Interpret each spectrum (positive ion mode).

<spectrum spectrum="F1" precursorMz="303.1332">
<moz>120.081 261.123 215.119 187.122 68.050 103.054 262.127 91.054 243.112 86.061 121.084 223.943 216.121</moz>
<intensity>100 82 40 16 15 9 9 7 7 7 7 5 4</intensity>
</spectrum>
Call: [M+H]+ of C16H18N2O4; a weak lead is Nigrosporaamide A, CC(=O)OC1CC2C(=O)NC(Cc3ccccc3)C(=O)N2C1 or something close to it. Class: Carboxylic acids and derivatives. Retention 287 s.
Assigned peaks: 261.123 = C14H17N2O3+; 215.119 = C13H15N2O+; 120.081 = C8H10N+; 103.054 = C8H7+; 91.054 = C7H7+; 86.061 = C4H8NO+; 68.050 = C4H6N+
Candidates for C16H18N2O4 [M+H]+, with the chance of each: Nigrosporaamide A, CC(=O)OC1CC2C(=O)NC(Cc3ccccc3)C(=O)N2C1 0.63; something else 0.37

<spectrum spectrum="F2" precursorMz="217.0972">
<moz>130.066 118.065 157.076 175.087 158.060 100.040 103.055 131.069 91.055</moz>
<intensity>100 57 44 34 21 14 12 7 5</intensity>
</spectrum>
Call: [M+H]+ of C12H12N2O2, probably N-Acetyl-beta-oxotryptamine, CC(=O)NCC(=O)c1c[nH]c2ccccc12. Class: Indoles and derivatives. Retention 281 s.
Assigned peaks: 175.087 = C10H11N2O+; 158.060 = C10H8NO+ (piece *CC(=O)c1c[nH]c2ccccc12); 157.076 = C10H9N2+; 130.066 = C9H8N+ indolylmethyl (quinolinium); 118.065 = C8H8N+ (piece *c1c[nH]c2ccccc12); 103.055 = C8H7+; 100.040 = C4H6NO2+ (piece *C(=O)CNC(C)=O); 91.055 = C7H7+
Candidates for C12H12N2O2 [M+H]+, with the chance of each: N-Acetyl-beta-oxotryptamine, CC(=O)NCC(=O)c1c[nH]c2ccccc12 0.71; N-[(1S)-1-(1H-indol-3-yl)-2-oxoethyl]acetamide, CC(=O)NC(C=O)c1c[nH]c2ccccc12 0.04; something else 0.25

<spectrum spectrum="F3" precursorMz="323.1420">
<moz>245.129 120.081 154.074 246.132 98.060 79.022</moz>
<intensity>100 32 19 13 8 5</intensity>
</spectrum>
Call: Low-mass fragments fit 120.081 C8H10N+. Formula candidates: C16H23N2O3S+ 0.32. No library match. Retention 288 s.

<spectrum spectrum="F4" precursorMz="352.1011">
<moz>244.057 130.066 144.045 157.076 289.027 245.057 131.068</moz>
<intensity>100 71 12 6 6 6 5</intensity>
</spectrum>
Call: Low-mass fragments fit 157.076 C10H9N2+, 130.066 C9H8N+. No formula scored well. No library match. Retention 283 s.

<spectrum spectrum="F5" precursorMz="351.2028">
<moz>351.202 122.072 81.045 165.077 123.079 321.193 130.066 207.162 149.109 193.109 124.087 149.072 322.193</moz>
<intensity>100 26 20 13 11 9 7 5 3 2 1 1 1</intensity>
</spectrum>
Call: Precursor loses CH2O to 321.193. Formula candidates: C17H27N4O4+ 0.55. Top candidate: [M+H]+ of C17H26N4O4. Assuming C17H27N4O4+: fragment formulas: 321.193 C16H25N4O3+, 207.162 C11H19N4+, 193.109 C9H13N4O+, 165.077 C7H9N4O+, 149.109 C9H13N2+, 149.072 C8H9N2O+, 130.066 C9H8N+, 124.087 C6H10N3+, 122.072 C6H8N3+, 81.045 C4H5N2+. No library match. Retention 302 s.

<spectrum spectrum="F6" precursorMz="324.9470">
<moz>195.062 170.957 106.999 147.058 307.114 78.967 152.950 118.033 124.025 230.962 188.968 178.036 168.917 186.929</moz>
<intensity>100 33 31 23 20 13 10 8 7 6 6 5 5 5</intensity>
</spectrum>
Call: Likely inorganic or metal-containing ion. A better scan would help confirm this. Retention 296 s.

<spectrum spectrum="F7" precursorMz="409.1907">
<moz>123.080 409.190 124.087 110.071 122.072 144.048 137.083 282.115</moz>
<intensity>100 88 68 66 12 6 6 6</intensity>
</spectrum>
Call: Low-mass fragments fit 124.087 C6H10N3+, 110.071 C5H8N3+. Formula candidates: C19H29N4O4S+ 0.12. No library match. Retention 282 s.

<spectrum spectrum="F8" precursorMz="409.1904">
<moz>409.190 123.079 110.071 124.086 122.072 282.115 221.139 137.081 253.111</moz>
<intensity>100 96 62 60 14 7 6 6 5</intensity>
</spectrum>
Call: Low-mass fragments fit 122.072 C6H8N3+, 110.071 C5H8N3+. No formula scored well. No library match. Retention 280 s.

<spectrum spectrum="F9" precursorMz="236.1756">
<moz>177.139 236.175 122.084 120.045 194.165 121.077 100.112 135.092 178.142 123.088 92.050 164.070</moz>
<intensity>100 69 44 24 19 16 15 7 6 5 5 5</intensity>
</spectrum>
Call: Best ion formula, uncertain: C13H22N3O+. Retention 280 s.
Assigned peaks: 236.175 = C13H22N3O+ precursor; 194.165 = C11H20N3+; 177.139 = C11H17N2+; 135.092 = C8H11N2+; 122.084 = C7H10N2+•; 121.077 = C7H9N2+; 120.045 = C7H6NO+; 100.112 = C6H14N+; 92.050 = C6H6N+

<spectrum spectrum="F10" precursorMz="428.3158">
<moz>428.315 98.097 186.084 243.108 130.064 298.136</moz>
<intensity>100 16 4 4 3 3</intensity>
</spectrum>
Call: Best ion formula, uncertain: C27H42NO3+. Retention 295 s.
Assigned peaks: 428.315 = C27H42NO3+ precursor; 98.097 = C6H12N+
Candidates for C27H41NO3 [M+H]+, with the chance of each: CC1CCC2C(C)C3CCC4(O)C(CC5C4CC(=O)C4CC(=O)CCC45C)C3CN2C1 0.23; CC12CCC(=O)C=C1CCC1C2CCC2(C)C(OC(=O)CCN3CCCCC3)CCC12 0.05; CC1CCC2C(C)C3C(CC4C5CC=C6CC(O)CC(=O)C6(C)C5CC(O)C43C)N2C1 0.05; something else 0.67

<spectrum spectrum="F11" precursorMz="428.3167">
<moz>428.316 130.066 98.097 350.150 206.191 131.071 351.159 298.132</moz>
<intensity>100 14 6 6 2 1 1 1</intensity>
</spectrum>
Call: Ion C27H42NO3+, likely [M+H]+ of C27H41NO3; structure open. Retention 292 s.
Assigned peaks: 428.316 = C27H42NO3+ precursor; 206.191 = C14H24N+; 130.066 = C9H8N+; 98.097 = C6H12N+
Candidates for C27H41NO3 [M+H]+, with the chance of each: Peimisine, CC1=C2CC3C(CC(=O)C4CC(O)CCC43C)C2CCC12OC1CC(C)CNC1C2C 0.13; CC1CCC2C(C)C3CCC4(O)C(CC5C4CC(=O)C4CC(=O)CCC45C)C3CN2C1 0.07; CC1CCC2C(C)C3C(CC4C5CC=C6CC(O)CC(=O)C6(C)C5CC(O)C43C)N2C1 0.05; CC1CCC2C(C)C3CC(O)C4C(=C3CN2C1)CC1C4CC(=O)C2CC(O)CCC21C (in silico) 0.04; something else 0.71

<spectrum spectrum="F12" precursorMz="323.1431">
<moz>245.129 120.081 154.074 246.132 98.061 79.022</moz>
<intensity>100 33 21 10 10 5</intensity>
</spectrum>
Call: Formula candidates: C16H23N2O3S+ 0.59. Top candidate: [M+H]+ of C16H22N2O3S. Assuming C16H23N2O3S+: main product ions: 245.129 C14H17N2O2+, 120.081 C8H10N+, 98.061 C5H8NO+, 79.022 C2H7OS+. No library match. Retention 290 s.

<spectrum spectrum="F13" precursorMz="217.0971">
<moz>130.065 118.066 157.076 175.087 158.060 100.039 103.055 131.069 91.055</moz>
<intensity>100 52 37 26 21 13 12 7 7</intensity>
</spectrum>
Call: [M+H]+ of C12H12N2O2, probably N-Acetyl-beta-oxotryptamine, CC(=O)NCC(=O)c1c[nH]c2ccccc12. Class: Indoles and derivatives. Retention 281 s.
Assigned peaks: 175.087 = C10H11N2O+; 158.060 = C10H8NO+ (piece *CC(=O)c1c[nH]c2ccccc12); 157.076 = C10H9N2+; 130.065 = C9H8N+ indolylmethyl (quinolinium); 118.066 = C8H8N+ (piece *c1c[nH]c2ccccc12); 103.055 = C8H7+; 100.039 = C4H6NO2+ (piece *C(=O)CNC(C)=O); 91.055 = C7H7+
Candidates for C12H12N2O2 [M+H]+, with the chance of each: N-Acetyl-beta-oxotryptamine, CC(=O)NCC(=O)c1c[nH]c2ccccc12 0.71; N-[(1S)-1-(1H-indol-3-yl)-2-oxoethyl]acetamide, CC(=O)NC(C=O)c1c[nH]c2ccccc12 0.04; something else 0.25

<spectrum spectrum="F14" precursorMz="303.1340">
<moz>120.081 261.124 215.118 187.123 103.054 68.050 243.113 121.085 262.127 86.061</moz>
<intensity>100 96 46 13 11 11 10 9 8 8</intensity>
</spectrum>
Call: [M+H]+ of C16H18N2O4; a weak lead is Nigrosporaamide A, CC(=O)OC1CC2C(=O)NC(Cc3ccccc3)C(=O)N2C1 or something close to it. Class: Carboxylic acids and derivatives. Retention 287 s.
Assigned peaks: 261.124 = C14H17N2O3+; 243.113 = C14H15N2O2+; 215.118 = C13H15N2O+; 187.123 = C12H15N2+; 120.081 = C8H10N+; 103.054 = C8H7+; 86.061 = C4H8NO+; 68.050 = C4H6N+
Candidates for C16H18N2O4 [M+H]+, with the chance of each: Nigrosporaamide A, CC(=O)OC1CC2C(=O)NC(Cc3ccccc3)C(=O)N2C1 0.63; something else 0.37

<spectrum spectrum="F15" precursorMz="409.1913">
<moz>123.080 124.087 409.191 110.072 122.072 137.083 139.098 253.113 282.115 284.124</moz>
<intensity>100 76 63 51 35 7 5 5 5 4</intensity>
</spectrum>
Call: Low-mass fragments fit 124.087 C6H10N3+. Formula candidates: C19H29N4O4S+ 0.13. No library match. Retention 294 s.

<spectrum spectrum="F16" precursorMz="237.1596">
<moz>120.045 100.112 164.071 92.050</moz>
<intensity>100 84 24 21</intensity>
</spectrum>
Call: [M+H]+ of C13H20N2O2, probably Procaine, CCN(CC)CCOC(=O)c1ccc(N)cc1. Retention 296 s.
Assigned peaks: 164.071 = C9H10NO2+ (piece *CCOC(=O)c1ccc(N)cc1); 120.045 = C7H6NO+ (piece *C(=O)c1ccc(N)cc1); 100.112 = C6H14N+; 92.050 = C6H6N+
Candidates for C13H20N2O2 [M+H]+, with the chance of each: Procaine, CCN(CC)CCOC(=O)c1ccc(N)cc1 0.89; Metabutethamine, CC(C)CNCCOC(=O)c1cccc(N)c1 0.04; something else 0.07

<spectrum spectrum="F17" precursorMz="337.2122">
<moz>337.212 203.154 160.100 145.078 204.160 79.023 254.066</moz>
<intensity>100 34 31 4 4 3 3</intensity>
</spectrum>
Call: Formula candidates: C18H29N2O4+ 0.64. Top candidate: [M+H]+ of C18H28N2O4. Assuming C18H29N2O4+: assigned ions: 203.154 C13H19N2+, 145.078 C9H9N2+. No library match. Retention 279 s.

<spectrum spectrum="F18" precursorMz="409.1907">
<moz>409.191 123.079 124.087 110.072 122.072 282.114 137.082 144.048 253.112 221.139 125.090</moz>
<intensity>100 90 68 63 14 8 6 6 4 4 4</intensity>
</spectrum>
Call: Low-mass fragments fit 124.087 C6H10N3+, 122.072 C6H8N3+, 110.072 C5H8N3+. Formula candidates: C19H29N4O4S+ 0.12. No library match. Retention 283 s.

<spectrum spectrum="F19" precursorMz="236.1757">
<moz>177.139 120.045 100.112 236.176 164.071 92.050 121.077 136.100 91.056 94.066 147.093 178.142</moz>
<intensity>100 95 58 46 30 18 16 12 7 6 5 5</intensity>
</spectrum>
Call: [M+H]+ of C13H21N3O; best candidate, uncertain: Procainamide, CCN(CC)CCNC(=O)c1ccc(N)cc1. Retention 293 s.
Assigned peaks: 236.176 = C13H22N3O+ precursor; 177.139 = C11H17N2+; 147.093 = C9H11N2+; 136.100 = C8H12N2+•; 121.077 = C7H9N2+; 120.045 = C7H6NO+; 100.112 = C6H14N+; 94.066 = C6H8N+; 92.050 = C6H6N+
Candidates for C13H21N3O [M+H]+, with the chance of each: Procainamide, CCN(CC)CCNC(=O)c1ccc(N)cc1 0.50; 4-amino-N-(6-aminohexyl)benzamide, NCCCCCCNC(=O)c1ccc(N)cc1 0.21; something else 0.29

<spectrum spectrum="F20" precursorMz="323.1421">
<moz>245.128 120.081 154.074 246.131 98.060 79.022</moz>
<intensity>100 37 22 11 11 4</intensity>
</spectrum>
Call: Low-mass fragments fit 120.081 C8H10N+. Formula candidates: C16H23N2O3S+ 0.32. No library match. Retention 289 s.

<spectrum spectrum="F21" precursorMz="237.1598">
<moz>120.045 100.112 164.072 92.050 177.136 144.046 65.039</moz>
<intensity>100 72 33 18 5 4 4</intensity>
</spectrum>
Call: [M+H]+ of C13H20N2O2, probably Procaine, CCN(CC)CCOC(=O)c1ccc(N)cc1. Class: Benzene and substituted derivatives. Retention 283 s.
Assigned peaks: 164.072 = C9H10NO2+ (piece *CCOC(=O)c1ccc(N)cc1); 120.045 = C7H6NO+ (piece *C(=O)c1ccc(N)cc1); 100.112 = C6H14N+; 92.050 = C6H6N+; 65.039 = C5H5+
Candidates for C13H20N2O2 [M+H]+, with the chance of each: Procaine, CCN(CC)CCOC(=O)c1ccc(N)cc1 0.88; Metabutethamine, CC(C)CNCCOC(=O)c1cccc(N)c1 0.04; something else 0.08

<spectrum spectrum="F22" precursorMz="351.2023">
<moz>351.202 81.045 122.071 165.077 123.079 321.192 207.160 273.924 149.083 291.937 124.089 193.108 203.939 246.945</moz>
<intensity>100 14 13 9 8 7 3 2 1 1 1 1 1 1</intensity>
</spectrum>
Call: Precursor loses CH2O to 321.192. Low-mass fragments fit 122.071 C6H8N3+, 81.045 C4H5N2+. Formula candidates: C17H27N4O4+ 0.19. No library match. Retention 300 s.

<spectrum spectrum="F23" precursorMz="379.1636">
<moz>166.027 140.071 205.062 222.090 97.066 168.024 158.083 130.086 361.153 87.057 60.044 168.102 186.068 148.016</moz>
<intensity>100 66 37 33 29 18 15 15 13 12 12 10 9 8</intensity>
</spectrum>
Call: Ion C20H24N2NaO4+, likely [M+Na]+ of C20H24N2O4; structure open. This ion alone may not settle the call. Retention 295 s.
Assigned peaks: 361.153 = C20H22N2NaO3+; 222.090 = C13H13NNaO+; 205.062 = C10H9N2O3+; 168.102 = C9H14NO2+; 166.027 = C9H5NNaO+; 158.083 = C7H12NO3+; 140.071 = C7H10NO2+; 97.066 = C6H9O+; 60.044 = C2H6NO+

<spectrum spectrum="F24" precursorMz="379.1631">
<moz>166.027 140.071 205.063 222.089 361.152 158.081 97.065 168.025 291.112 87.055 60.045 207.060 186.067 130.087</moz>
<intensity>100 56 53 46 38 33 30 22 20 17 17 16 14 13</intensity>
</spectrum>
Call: Precursor loses H2O to 361.152. Low-mass fragments fit 87.055 C3H7N2O+, 60.045 C2H6NO+. No formula scored well. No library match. Retention 297 s.

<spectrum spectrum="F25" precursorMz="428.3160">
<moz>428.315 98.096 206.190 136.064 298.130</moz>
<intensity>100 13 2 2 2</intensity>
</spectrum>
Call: Ion C27H42NO3+, likely [M+H]+ of C27H41NO3; structure open. A better scan would help confirm this. Retention 280 s.
Assigned peaks: 428.315 = C27H42NO3+ precursor; 98.096 = C6H12N+
Candidates for C27H41NO3 [M+H]+, with the chance of each: Peimisine, CC1=C2CC3C(CC(=O)C4CC(O)CCC43C)C2CCC12OC1CC(C)CNC1C2C 0.09; CC1CCC2C(C)C3CCC4(O)C(CC5C4CC(=O)C4CC(=O)CCC45C)C3CN2C1 0.05; CC1CCC2C(C)C3C(CC4C5CC=C6CC(O)CC(=O)C6(C)C5CC(O)C43C)N2C1 0.03; CC1CCC2C(C)C3CC(O)C4C(=C3CN2C1)CC1C4CC(=O)C2CC(O)CCC21C (in silico) 0.03; something else 0.80

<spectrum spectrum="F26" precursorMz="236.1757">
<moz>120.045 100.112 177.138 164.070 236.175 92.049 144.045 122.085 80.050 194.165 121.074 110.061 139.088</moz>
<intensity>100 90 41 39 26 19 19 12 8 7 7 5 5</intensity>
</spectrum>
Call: [M+H]+ of C13H21N3O; best candidate, uncertain: Procainamide, CCN(CC)CCNC(=O)c1ccc(N)cc1. Retention 282 s.
Assigned peaks: 236.175 = C13H22N3O+ precursor; 194.165 = C11H20N3+; 139.088 = C7H11N2O+; 122.085 = C7H10N2+•; 120.045 = C7H6NO+; 110.061 = C6H8NO+; 100.112 = C6H14N+; 80.050 = C5H6N+
Candidates for C13H21N3O [M+H]+, with the chance of each: Procainamide, CCN(CC)CCNC(=O)c1ccc(N)cc1 0.50; 4-amino-N-(6-aminohexyl)benzamide, NCCCCCCNC(=O)c1ccc(N)cc1 0.21; something else 0.29

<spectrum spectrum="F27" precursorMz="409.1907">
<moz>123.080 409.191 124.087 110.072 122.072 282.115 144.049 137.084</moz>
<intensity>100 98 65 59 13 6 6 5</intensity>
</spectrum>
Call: Low-mass fragments fit 124.087 C6H10N3+. Formula candidates: C19H29N4O4S+ 0.09. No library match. Retention 281 s.

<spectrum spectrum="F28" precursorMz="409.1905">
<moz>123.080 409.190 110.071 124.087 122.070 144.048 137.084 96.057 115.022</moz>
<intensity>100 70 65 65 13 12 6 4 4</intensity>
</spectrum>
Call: Low-mass fragments fit 124.087 C6H10N3+, 110.071 C5H8N3+. Formula candidates: C19H29N4O4S+ 0.12. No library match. Retention 288 s.

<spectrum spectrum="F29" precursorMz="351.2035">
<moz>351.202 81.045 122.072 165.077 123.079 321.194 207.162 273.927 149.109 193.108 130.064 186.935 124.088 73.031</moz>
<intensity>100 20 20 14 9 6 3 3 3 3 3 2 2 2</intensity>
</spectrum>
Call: Precursor loses CH2O to 321.194. Low-mass fragments fit 81.045 C4H5N2+. Formula candidates: C17H27N4O4+ 0.43. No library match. Retention 300 s.

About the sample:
Organism: Streptomyces sp. BRA-346
MS platform: ESI-qQTOF Impact II
Medium: A1 medium
Treatment: no elicitor (control)
Dataset: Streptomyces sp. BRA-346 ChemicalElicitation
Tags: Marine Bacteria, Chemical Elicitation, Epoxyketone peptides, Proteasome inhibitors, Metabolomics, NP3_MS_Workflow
